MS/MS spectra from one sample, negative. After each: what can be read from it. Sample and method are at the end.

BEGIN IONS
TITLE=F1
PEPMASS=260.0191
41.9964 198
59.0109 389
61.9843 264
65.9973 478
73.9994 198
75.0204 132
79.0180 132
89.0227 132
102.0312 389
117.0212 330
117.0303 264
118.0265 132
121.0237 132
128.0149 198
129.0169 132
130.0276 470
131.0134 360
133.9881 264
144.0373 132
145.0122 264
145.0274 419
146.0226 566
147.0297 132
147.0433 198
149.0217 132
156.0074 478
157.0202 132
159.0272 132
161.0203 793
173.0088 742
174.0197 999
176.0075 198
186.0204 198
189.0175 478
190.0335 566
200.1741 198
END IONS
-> Ion C12H6NO6-, likely [M-H]- of C12H7NO6; structure open.

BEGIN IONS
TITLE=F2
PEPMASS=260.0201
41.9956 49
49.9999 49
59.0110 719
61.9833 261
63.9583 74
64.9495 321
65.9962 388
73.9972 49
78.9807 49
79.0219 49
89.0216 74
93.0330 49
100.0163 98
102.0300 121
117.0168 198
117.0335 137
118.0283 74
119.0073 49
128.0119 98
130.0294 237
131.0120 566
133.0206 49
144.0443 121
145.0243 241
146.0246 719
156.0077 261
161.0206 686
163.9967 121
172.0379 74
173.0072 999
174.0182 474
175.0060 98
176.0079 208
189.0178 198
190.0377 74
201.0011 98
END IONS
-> Ion C12H6NO6-, likely [M-H]- of C12H7NO6; structure open. Much of the strong signal is not assigned to this ion.

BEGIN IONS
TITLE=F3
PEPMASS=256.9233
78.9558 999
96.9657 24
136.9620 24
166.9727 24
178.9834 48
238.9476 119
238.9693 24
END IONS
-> Likely inorganic or metal-containing ion. Estimated probability 0.80.

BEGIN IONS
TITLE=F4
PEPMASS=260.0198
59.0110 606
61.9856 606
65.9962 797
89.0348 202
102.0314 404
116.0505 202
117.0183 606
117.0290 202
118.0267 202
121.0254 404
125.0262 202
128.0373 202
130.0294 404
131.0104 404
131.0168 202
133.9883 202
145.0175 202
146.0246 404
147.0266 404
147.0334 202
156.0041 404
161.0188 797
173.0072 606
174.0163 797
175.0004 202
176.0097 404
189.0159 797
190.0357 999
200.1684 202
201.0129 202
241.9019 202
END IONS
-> Ion formula probably C12H6NO6-. Much of the strong signal is not assigned to this ion.

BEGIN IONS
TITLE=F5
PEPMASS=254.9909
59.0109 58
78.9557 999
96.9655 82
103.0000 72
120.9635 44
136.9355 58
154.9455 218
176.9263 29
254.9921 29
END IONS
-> Ion C6H8O9P-, likely [M-H]- of C6H9O9P; structure open. Much of the strong signal is not assigned to this ion.

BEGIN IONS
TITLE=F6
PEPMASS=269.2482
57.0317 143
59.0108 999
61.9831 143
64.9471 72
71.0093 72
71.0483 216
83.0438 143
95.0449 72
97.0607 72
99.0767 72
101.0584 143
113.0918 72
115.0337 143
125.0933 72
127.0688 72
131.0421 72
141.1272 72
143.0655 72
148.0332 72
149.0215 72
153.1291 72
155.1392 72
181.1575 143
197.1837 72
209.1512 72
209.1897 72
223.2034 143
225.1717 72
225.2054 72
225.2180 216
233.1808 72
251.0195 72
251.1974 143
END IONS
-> Ion C17H33O2-, likely [M-H]- of C17H34O2; structure open.

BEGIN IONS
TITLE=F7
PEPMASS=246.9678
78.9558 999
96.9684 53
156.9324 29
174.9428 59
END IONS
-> Likely inorganic or metal-containing ion. Estimated probability 0.80.

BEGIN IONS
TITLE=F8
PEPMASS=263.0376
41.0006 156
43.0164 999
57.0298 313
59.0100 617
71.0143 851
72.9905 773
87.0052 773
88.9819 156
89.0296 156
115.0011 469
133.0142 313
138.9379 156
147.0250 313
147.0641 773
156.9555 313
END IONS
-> Neutral losses: C6H8O6 to 87.0052. Small ions: 115.0011 C4H3O4-, 71.0143 C3H3O2-.
